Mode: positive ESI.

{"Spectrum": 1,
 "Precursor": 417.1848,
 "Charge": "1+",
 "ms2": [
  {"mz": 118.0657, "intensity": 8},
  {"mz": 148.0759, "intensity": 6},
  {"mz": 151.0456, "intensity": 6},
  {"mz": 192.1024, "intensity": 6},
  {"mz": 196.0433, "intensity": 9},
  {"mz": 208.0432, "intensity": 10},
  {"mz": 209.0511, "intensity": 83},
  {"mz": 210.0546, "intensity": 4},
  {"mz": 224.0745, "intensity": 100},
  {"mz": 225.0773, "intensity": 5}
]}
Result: C22H29N2O4S+; most likely C22H28N2O4S as [M+H]+. No structure assigned. Observed at 1929 s.
Peak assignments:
  118.0657 C8H8N+
  148.0759 C9H10NO+
  192.1024 C11H14NO2+
  196.0433 C9H10NO2S+
  208.0432 C10H10NO2S+
  209.0511 C10H11NO2S+•
  224.0745 C11H14NO2S+

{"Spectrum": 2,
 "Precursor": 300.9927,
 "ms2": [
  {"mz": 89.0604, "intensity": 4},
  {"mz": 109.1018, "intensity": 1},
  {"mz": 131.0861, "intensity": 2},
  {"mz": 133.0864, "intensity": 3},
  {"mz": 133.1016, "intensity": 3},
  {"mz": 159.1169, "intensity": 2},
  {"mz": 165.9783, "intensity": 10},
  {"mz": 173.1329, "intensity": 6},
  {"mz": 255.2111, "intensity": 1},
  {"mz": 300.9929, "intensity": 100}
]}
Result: C14H9N2S3+; most likely C14H8N2S3 as [M+H]+. No structure assigned. Observed at 1929 s.

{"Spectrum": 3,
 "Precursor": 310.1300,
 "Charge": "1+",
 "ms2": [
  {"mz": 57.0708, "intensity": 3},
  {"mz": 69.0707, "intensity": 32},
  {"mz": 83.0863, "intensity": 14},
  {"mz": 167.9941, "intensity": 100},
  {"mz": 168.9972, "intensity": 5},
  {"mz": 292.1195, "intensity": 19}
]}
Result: C16H24NOS2+; most likely C16H23NOS2 as [M+H]+. No structure assigned. Observed at 1928 s.
Peak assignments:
  69.0707 C5H9+
  83.0863 C6H11+
  167.9941 C7H6NS2+
  292.1195 C16H22NS2+ (loss of H2O)

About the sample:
Source given for the study: environmental samples
Study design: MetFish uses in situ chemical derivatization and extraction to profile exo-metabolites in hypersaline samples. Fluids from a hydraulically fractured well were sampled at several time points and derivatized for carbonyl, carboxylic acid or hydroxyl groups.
Material: fracking fluid
Method: hydroxyl derivatization
Title: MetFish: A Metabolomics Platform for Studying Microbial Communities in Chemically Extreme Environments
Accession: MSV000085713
